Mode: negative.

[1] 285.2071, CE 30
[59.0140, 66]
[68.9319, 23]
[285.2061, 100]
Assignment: Composition C16H29O4-; not identified further. A better scan would help confirm this. The spectrum may be mixed. It comes off at 573 s.
Peak formulas, by exact mass: 59.0140: C2H3O2- | 285.2061: precursor

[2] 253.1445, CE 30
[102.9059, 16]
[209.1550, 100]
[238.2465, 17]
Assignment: Likely formula C14H22O4 ([M-H]-, ion C14H21O4-). The spectrum may be mixed. It comes off at 573 s.
Peak formulas, by exact mass: 209.1550: C13H21O2- (CO2 lost)
Chance of each structure for C14H22O4 [M-H]-: C=C1C(=O)OC(CCCCCCCC)C1C(=O)O 26% | 4-methyl-2-octyl-5-oxo-2H-furan-3-carboxylic acid, CCCCCCCCC1OC(=O)C(C)=C1C(=O)O 3% | something else 71%

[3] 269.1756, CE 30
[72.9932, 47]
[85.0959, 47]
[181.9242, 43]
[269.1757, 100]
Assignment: Best ion formula, uncertain: C15H25O4-. The spectrum may be mixed. It comes off at 573 s.

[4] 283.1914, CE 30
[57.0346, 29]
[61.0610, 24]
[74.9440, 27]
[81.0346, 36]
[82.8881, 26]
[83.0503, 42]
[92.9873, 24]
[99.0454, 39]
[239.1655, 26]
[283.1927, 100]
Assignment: Best ion formula, uncertain: C16H27O4-. The spectrum may be mixed. It comes off at 574 s.
Peak formulas, by exact mass: 57.0346: C3H5O- | 81.0346: C5H5O- | 83.0503: C5H7O- | 99.0454: C5H7O2- | 239.1655: C14H23O3- (C2H4O lost) | 283.1927: precursor

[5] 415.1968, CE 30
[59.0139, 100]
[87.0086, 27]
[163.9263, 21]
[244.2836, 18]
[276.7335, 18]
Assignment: Best ion formula, uncertain: C20H31O9-. The spectrum may be mixed. It comes off at 574 s.
Peak formulas, by exact mass: 59.0139: C2H3O2- | 87.0086: C3H3O3-

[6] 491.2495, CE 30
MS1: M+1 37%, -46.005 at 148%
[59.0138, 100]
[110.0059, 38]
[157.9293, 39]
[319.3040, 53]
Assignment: Best ion formula, uncertain: C23H39O11-. A better scan would help confirm this. Some main peaks are unassigned, so the spectrum may be mixed. It comes off at 574 s.

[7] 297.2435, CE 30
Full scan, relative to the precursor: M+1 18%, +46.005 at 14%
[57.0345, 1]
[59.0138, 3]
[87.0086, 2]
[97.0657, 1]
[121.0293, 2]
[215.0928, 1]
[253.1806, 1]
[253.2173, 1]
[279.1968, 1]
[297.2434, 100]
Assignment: Likely formula C18H34O3 ([M-H]-, ion C18H33O3-). It comes off at 574 s.
Peak formulas, by exact mass: 57.0345: C3H5O- | 59.0138: C2H3O2- | 87.0086: C3H3O3- | 97.0657: C6H9O- | 253.1806: C15H25O3- (C3H8 lost) | 253.2173: C16H29O2- (C2H4O lost) | 297.2434: precursor

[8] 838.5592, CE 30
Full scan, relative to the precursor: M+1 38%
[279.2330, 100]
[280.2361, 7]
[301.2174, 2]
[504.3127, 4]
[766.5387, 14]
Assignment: Best ion formula, uncertain: C46H81NO10P-. It comes off at 574 s.
Peak formulas, by exact mass: 279.2330: C18H31O2- | 766.5387: C43H77NO8P- (C3H4O2 lost)

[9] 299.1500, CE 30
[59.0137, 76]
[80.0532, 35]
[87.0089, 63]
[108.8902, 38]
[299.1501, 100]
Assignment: Best ion formula, uncertain: C15H23O6-. The spectrum may be mixed. It comes off at 574 s.
Peak formulas, by exact mass: 59.0137: C2H3O2- | 87.0089: C3H3O3- | 299.1501: precursor

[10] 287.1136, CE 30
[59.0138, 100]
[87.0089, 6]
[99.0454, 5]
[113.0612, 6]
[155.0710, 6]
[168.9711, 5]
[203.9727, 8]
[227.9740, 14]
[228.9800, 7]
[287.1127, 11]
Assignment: Best ion formula, uncertain: C13H19O7-. The spectrum may be mixed. It comes off at 574 s.
Peak formulas, by exact mass: 59.0138: C2H3O2- | 87.0089: C3H3O3- | 99.0454: C5H7O2- | 113.0612: C6H9O2- | 155.0710: C8H11O3- | 287.1127: precursor

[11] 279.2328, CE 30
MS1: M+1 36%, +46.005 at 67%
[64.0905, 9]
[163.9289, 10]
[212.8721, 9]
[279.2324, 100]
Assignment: Best ion formula, uncertain: C18H31O2-. A better scan would help confirm this. It comes off at 574 s.

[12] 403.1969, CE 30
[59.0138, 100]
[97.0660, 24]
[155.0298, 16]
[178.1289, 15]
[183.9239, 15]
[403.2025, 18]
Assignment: Best ion formula, uncertain: C19H31O9-. The spectrum may be mixed. It comes off at 575 s.
Peak formulas, by exact mass: 59.0138: C2H3O2- | 97.0660: C6H9O-

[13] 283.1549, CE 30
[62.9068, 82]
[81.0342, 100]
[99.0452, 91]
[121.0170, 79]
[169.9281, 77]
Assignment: Best ion formula, uncertain: C15H23O5-. The spectrum may be mixed. It comes off at 575 s.

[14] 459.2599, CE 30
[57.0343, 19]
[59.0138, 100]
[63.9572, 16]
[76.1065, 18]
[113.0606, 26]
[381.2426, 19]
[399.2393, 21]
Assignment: Best ion formula, uncertain: C23H39O9-. The spectrum may be mixed. It comes off at 575 s.
Peak formulas, by exact mass: 57.0343: C3H5O- | 59.0138: C2H3O2- | 113.0606: C6H9O2- | 399.2393: C21H35O7- (C2H4O2 lost)

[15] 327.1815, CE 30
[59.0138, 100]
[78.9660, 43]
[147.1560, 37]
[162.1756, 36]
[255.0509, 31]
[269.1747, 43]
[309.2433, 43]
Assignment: Best ion formula, uncertain: C17H27O6-. A better scan would help confirm this. The spectrum may be mixed. It comes off at 575 s.

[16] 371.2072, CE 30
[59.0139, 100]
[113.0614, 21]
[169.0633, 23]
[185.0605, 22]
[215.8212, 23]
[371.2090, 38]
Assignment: Best ion formula, uncertain: C19H31O7-. The spectrum may be mixed. It comes off at 575 s.
Peak formulas, by exact mass: 59.0139: C2H3O2- | 113.0614: C6H9O2- | 185.0605: C12H9O2- | 371.2090: precursor

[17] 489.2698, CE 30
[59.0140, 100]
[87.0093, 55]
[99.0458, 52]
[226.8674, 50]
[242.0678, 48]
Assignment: Best ion formula, uncertain: C24H41O10-. A better scan would help confirm this. The spectrum may be mixed. It comes off at 575 s.
Peak formulas, by exact mass: 59.0140: C2H3O2- | 87.0093: C3H3O3- | 99.0458: C5H7O2-

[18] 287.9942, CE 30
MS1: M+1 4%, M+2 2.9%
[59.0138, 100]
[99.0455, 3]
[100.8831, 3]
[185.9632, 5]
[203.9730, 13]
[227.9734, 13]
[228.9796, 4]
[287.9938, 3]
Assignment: Mass differences fit C2H4O2 to 227.9734. Ranked ion formulas (unconfirmed): C8H8N3O5P2-, score 0.64; C6H11NO8PS-, score 0.27. Top candidate: [M-H]- of C8H9N3O5P2. Assuming C8H8N3O5P2-: main product ions: 227.9734 C6H4N3O3P2-, 203.9730 C4H4N3O3P2-, 59.0138 C2H3O2-. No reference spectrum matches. It comes off at 576 s.

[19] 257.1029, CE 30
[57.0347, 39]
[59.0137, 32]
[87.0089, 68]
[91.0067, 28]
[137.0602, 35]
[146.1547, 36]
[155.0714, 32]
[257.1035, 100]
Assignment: Best ion formula, uncertain: C12H17O6-. The spectrum may be mixed. It comes off at 576 s.
Peak formulas, by exact mass: 57.0347: C3H5O- | 59.0137: C2H3O2- | 87.0089: C3H3O3- | 137.0602: C8H9O2- | 155.0714: C8H11O3- | 257.1035: precursor

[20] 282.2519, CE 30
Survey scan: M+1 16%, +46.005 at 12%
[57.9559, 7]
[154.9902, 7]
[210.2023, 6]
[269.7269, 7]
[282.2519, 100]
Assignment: Best ion formula, uncertain: C18H33O2-. What was isolated is the M+1 isotope of that ion. It comes off at 576 s.

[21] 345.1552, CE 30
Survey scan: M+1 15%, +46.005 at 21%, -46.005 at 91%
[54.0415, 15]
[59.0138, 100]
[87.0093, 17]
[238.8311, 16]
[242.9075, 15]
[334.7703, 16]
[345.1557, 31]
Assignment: Best ion formula, uncertain: C16H25O8-. It comes off at 576 s.
Peak formulas, by exact mass: 59.0138: C2H3O2- | 87.0093: C3H3O3- | 345.1557: precursor

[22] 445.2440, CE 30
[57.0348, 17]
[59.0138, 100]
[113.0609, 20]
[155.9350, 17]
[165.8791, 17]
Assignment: Best ion formula, uncertain: C22H37O9-. A better scan would help confirm this. The spectrum may be mixed. It comes off at 576 s.
Peak formulas, by exact mass: 57.0348: C3H5O- | 59.0138: C2H3O2- | 113.0609: C6H9O2-

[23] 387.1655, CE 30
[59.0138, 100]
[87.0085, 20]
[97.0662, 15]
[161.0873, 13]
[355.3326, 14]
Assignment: Best ion formula, uncertain: C18H27O9-. The spectrum may be mixed. It comes off at 576 s.
Peak formulas, by exact mass: 59.0138: C2H3O2- | 87.0085: C3H3O3- | 97.0662: C6H9O-

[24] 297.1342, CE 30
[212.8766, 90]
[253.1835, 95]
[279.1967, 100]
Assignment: Best ion formula, uncertain: C15H21O6-. A better scan would help confirm this. The spectrum may be mixed. It comes off at 576 s.

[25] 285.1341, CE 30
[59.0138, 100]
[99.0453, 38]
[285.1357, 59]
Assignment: Best ion formula, uncertain: C14H21O6-. A better scan would help confirm this. The spectrum may be mixed. It comes off at 576 s.
Peak formulas, by exact mass: 59.0138: C2H3O2- | 99.0453: C5H7O2- | 285.1357: precursor

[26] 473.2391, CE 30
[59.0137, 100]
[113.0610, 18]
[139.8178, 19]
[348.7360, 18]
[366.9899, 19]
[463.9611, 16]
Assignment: Best ion formula, uncertain: C23H37O10-. A better scan would help confirm this. The spectrum may be mixed. It comes off at 577 s.
Peak formulas, by exact mass: 59.0137: C2H3O2- | 113.0610: C6H9O2-

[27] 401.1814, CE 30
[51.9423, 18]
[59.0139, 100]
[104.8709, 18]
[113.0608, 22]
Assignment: Best ion formula, uncertain: C19H29O9-. The spectrum may be mixed. It comes off at 577 s.
Peak formulas, by exact mass: 59.0139: C2H3O2- | 113.0608: C6H9O2-

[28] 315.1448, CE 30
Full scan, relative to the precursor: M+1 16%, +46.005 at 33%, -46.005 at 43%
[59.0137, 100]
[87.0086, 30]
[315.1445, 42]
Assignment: Best ion formula, uncertain: C15H23O7-. It comes off at 577 s.
Peak formulas, by exact mass: 59.0137: C2H3O2- | 87.0086: C3H3O3- | 315.1445: precursor

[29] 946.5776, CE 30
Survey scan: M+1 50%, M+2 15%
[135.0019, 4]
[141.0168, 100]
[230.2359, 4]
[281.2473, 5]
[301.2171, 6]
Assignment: Best ion formula, uncertain: C50H86NNaO12P-. Another ion of the same compound would help confirm this. It comes off at 577 s.
Peak formulas, by exact mass: 141.0168: C4H6NaO4- | 301.2171: C20H29O2-

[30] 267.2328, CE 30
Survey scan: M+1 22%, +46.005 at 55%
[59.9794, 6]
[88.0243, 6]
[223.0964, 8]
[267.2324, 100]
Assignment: Composition C17H31O2-; not identified further. A better scan would help confirm this. It comes off at 577 s.

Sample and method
Mass spectrometer: Thermo Orbitrap ID-X Tribrid
Study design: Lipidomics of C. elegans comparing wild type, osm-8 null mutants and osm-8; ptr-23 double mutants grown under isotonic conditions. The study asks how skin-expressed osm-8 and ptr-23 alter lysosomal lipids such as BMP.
Run type: pooled QC
Method: negative mode lipidomics, C18
Sample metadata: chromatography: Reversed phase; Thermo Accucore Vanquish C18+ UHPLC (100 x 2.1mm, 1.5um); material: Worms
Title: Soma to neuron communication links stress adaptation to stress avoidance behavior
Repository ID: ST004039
